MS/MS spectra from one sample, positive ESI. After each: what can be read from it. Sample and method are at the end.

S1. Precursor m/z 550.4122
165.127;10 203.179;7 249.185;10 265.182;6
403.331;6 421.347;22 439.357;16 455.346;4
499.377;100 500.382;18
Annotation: C32H56NO6+; most likely C32H52O6 as [M+NH4]+. No structure assigned. Eluted at 8.9 min.

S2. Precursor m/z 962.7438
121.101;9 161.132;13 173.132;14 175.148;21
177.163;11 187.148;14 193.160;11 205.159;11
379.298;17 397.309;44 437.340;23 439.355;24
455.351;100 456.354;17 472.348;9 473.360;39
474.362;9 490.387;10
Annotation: Fragments with one fitting formula: 173.132 C13H17+. No formula scored well. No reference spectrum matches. Eluted at 8.9 min.

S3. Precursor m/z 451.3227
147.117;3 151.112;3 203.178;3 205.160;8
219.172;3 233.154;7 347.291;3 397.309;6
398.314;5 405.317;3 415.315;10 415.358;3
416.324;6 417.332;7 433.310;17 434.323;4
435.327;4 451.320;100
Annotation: Ion formula probably C30H43O3+. Eluted at 8.9 min.

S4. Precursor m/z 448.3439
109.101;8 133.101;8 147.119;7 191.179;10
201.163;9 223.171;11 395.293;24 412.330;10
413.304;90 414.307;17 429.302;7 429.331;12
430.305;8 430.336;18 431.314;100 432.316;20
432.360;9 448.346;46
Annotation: C27H46NO4+; most likely C27H42O4 as [M+NH4]+. No structure assigned. Eluted at 8.9 min.
Annotated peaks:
  448.346 = C27H46NO4+ precursor
  431.314 = C27H43O4+ (loss of NH3)
  413.304 = C27H41O3+ (loss of H2O + NH3)
  395.293 = C27H39O2+ (loss of 2 H2O + NH3)
  201.163 = C15H21+
  109.101 = C8H13+

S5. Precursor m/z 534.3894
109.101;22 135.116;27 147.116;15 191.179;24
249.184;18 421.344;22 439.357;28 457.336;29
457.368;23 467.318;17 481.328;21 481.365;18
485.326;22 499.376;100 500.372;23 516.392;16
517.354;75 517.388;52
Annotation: Fragments with one fitting formula: 147.116 C11H15+, 109.101 C8H13+. No formula scored well. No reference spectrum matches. Eluted at 9.0 min.

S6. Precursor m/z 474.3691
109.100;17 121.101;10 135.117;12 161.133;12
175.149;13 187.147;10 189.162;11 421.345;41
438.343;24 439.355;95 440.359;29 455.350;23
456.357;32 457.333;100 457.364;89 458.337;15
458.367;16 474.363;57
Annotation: Ion formula probably C30H49O4+. What was isolated is the M+1 isotope of that ion. Eluted at 9.0 min.

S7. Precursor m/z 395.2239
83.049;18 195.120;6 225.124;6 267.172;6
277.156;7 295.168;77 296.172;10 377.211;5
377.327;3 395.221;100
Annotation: Ion formula probably C25H31O4+. Eluted at 9.0 min.
Annotated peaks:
  395.221 = C25H31O4+ precursor
  377.211 = C25H29O3+ (loss of H2O)
  295.168 = C20H23O2+
  83.049 = C5H7O+

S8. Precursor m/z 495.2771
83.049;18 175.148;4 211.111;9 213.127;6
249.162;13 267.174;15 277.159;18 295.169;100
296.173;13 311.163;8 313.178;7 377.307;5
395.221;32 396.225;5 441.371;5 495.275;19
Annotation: Ion formula probably C30H39O6+. Eluted at 9.0 min.
Annotated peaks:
  495.275 = C30H39O6+ precursor
  395.221 = C25H31O4+
  313.178 = C20H25O3+
  311.163 = C20H23O3+
  295.169 = C20H23O2+
  277.159 = C20H21O+
  267.174 = C19H23O+
  213.127 = C15H17O+
  211.111 = C15H15O+
  83.049 = C5H7O+

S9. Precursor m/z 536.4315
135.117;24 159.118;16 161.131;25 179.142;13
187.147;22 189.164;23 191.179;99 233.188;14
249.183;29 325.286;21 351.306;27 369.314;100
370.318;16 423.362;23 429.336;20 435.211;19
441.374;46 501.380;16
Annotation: C32H58NO5+; most likely C32H54O5 as [M+NH4]+. No structure assigned. Eluted at 9.1 min.
Annotated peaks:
  441.374 = C30H49O2+ (loss of C2H9NO3)
  423.362 = C30H47O+
  187.147 = C14H19+
  179.142 = C12H19O+

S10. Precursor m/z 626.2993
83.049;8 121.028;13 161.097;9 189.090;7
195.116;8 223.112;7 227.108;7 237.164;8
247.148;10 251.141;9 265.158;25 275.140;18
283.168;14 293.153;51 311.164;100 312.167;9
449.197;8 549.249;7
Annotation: Ion formula probably C34H44NO10+. Eluted at 9.1 min.
Annotated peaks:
  549.249 = C32H37O8+ (loss of C2H7NO2)
  449.197 = C27H29O6+
  311.164 = C20H23O3+
  293.153 = C20H21O2+
  283.168 = C19H23O2+
  265.158 = C19H21O+
  247.148 = C19H19+
  237.164 = C18H21+
  227.108 = C15H15O2+
  223.112 = C16H15O+
  195.116 = C15H15+
  189.090 = C12H13O2+
  161.097 = C11H13O+
  121.028 = C7H5O2+
  83.049 = C5H7O+

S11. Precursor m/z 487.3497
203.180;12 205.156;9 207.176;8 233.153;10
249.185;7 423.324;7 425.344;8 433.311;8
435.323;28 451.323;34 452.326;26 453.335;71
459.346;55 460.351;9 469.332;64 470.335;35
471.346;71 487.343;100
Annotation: No formula scored well. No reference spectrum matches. Eluted at 9.1 min.

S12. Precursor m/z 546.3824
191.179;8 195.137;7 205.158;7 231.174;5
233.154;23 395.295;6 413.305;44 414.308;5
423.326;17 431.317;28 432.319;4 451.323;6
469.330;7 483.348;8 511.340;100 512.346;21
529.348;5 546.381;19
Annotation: Ion formula probably C32H52NO6+. Eluted at 9.1 min.
Structure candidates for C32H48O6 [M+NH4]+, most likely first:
  C=C(C)C1CCC2(C(=O)O)CCC3(C)C(CCC4C5(C)CCC(=O)C(C)(COC(C)=O)C5CC(O)C43C)C12, p=10%
  other, p=90%
Annotated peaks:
  546.381 = C32H52NO6+ precursor
  511.340 = C32H47O5+ (loss of H2O + NH3)
  483.348 = C31H47O4+ (loss of CH5NO2)
  469.330 = C30H45O4+ (loss of C2H7NO2)
  451.323 = C30H43O3+ (loss of C2H9NO3)
  431.317 = C27H43O4+
  423.326 = C29H43O2+
  413.305 = C27H41O3+
  395.295 = C27H39O2+
  233.154 = C15H21O2+
  231.174 = C16H23O+
  205.158 = C14H21O+
  195.137 = C12H19O2+

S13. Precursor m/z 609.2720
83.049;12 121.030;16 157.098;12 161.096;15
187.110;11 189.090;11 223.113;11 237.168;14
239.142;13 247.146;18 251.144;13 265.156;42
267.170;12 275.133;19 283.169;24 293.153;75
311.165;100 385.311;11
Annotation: Fragments with one fitting formula: 83.049 C5H7O+. No formula scored well. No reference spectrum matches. Eluted at 9.1 min.

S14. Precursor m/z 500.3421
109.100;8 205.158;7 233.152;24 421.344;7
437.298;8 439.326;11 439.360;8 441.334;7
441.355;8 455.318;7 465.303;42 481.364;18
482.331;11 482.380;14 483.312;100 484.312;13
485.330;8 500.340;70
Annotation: Ion formula probably C27H50NO5S+. Eluted at 9.2 min.
Annotated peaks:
  500.340 = C27H50NO5S+ precursor
  483.312 = C27H47O5S+ (loss of NH3)
  482.331 = C27H48NO4S+ (loss of H2O)
  465.303 = C27H45O4S+ (loss of H2O + NH3)
  455.318 = C26H47O4S+ (loss of CH3NO)
  441.355 = C26H49O5+ (loss of CHNS)
  439.326 = C26H47O3S+ (loss of CH3NO2)
  205.158 = C14H21O+

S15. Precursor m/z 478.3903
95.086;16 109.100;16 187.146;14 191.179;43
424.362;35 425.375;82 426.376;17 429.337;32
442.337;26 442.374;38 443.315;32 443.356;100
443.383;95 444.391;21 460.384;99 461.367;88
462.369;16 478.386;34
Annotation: Ion formula probably C29H52NO4+. Eluted at 9.2 min.

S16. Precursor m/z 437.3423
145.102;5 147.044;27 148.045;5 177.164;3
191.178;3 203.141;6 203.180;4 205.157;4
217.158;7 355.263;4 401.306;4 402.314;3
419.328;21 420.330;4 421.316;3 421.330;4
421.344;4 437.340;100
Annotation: Ion formula probably C30H45O2+. This scan alone may not settle the call. Eluted at 9.2 min.
Annotated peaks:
  437.340 = C30H45O2+ precursor
  355.263 = C24H35O2+ (loss of C6H10)
  217.158 = C15H21O+
  205.157 = C14H21O+
  177.164 = C13H21+
  147.044 = C9H7O2+
  145.102 = C11H13+

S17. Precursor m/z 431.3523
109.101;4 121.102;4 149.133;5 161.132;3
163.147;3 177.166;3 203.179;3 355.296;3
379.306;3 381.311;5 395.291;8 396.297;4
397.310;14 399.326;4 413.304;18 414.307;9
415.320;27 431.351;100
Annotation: Ion formula probably C28H47O3+. Eluted at 9.2 min.
Annotated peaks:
  431.351 = C28H47O3+ precursor
  415.320 = C27H43O3+ (loss of CH4)
  399.326 = C27H43O2+ (loss of CH4O)
  397.310 = C27H41O2+ (loss of CH6O)
  109.101 = C8H13+

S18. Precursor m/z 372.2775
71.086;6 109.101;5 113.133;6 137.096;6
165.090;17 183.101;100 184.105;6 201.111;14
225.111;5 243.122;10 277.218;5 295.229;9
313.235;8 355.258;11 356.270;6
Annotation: Fragments with one fitting formula: 137.096 C9H13O+, 113.133 C8H17+, 109.101 C8H13+, 71.086 C5H11+. Tentative formulas, best first: C20H38NO5+ (49% of fragment height). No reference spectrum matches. Eluted at 9.2 min.

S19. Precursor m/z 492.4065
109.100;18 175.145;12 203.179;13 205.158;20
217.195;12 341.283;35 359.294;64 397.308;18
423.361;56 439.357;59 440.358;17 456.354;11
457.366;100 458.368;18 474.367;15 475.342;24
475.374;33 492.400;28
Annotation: Tentatively CC(C)(C=CCC(C)(O)C1CCC2(C)C1CCC1C3(C)CCC(=O)C(C)(C)C3CCC12C)OO or a related isomer (C30H50O4, [M+NH4]+). Eluted at 9.3 min.
Structure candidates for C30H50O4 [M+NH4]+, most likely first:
  CC(C)(C=CCC(C)(O)C1CCC2(C)C1CCC1C3(C)CCC(=O)C(C)(C)C3CCC12C)OO, p=35%
  other, p=65%
Annotated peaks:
  492.400 = C30H54NO4+ precursor
  457.366 = C30H49O3+ (loss of H2O + NH3)
  439.357 = C30H47O2+ (loss of 2 H2O + NH3)
  397.308 = C27H41O2+ (loss of C3H13NO2)
  359.294 = C24H39O2+
  217.195 = C16H25+
  205.158 = C14H21O+
  109.100 = C8H13+

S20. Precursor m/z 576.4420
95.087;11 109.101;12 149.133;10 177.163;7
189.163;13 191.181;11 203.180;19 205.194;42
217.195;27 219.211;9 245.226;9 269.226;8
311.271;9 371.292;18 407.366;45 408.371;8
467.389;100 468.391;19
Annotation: Fragments with one fitting formula: 109.101 C8H13+. No formula scored well. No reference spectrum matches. Eluted at 9.3 min.

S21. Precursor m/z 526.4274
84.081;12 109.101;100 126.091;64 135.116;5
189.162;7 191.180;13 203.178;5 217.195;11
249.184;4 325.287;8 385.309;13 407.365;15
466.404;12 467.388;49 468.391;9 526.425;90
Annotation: C34H56NO3+; most likely C34H55NO3 as [M+H]+. No structure assigned. Eluted at 9.3 min.
Annotated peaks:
  526.425 = C34H56NO3+ precursor
  467.388 = C32H51O2+ (loss of C2H5NO)
  466.404 = C32H52NO+ (loss of C2H4O2)
  407.365 = C30H47+
  385.309 = C26H41O2+
  249.184 = C16H25O2+
  217.195 = C16H25+
  126.091 = C7H12NO+
  109.101 = C8H13+
  84.081 = C5H10N+

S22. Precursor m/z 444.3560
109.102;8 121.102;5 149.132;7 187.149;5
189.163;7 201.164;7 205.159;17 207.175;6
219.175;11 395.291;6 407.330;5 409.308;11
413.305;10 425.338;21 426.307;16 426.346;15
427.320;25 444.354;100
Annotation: C29H47O3+; most likely C29H46O3 as [M+H]+. No structure assigned. What was isolated is the M+1 isotope of that ion. Eluted at 9.3 min.

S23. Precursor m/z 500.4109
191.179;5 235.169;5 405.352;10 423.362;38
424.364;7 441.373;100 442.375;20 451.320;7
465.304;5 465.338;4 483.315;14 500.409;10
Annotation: Ion formula probably C30H55NNaO3+. This ion alone may not settle the call. Eluted at 9.3 min.
Annotated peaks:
  500.409 = C30H55NNaO3+ precursor
  441.373 = C30H49O2+ (loss of H6NNaO)
  405.352 = C30H45+ (loss of H10NNaO3)
  235.169 = C15H23O2+

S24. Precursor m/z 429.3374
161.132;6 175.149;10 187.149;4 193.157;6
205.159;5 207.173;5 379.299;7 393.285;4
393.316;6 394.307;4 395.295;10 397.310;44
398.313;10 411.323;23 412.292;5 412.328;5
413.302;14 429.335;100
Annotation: Ion formula C28H45O3+; adduct and structure open. This scan alone may not settle the call. Eluted at 9.3 min.
Annotated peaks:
  429.335 = C28H45O3+ precursor
  397.310 = C27H41O2+ (loss of CH4O)
  395.295 = C27H39O2+ (loss of CH6O)
  393.316 = C28H41O+ (loss of 2 H2O)
  379.299 = C27H39O+ (loss of CH6O2)
  205.159 = C14H21O+
  187.149 = C14H19+

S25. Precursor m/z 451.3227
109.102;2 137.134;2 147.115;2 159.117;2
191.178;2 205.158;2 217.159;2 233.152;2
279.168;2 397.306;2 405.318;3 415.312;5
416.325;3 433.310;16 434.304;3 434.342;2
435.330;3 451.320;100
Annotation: Ion formula C30H43O3+; adduct and structure open. Eluted at 9.3 min.

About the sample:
Source given for the study: eudicotyledons
Acquired on: Maxis II q-TOF
Preparation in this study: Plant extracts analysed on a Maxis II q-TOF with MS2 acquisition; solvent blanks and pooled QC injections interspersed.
Data set: Various plant parts
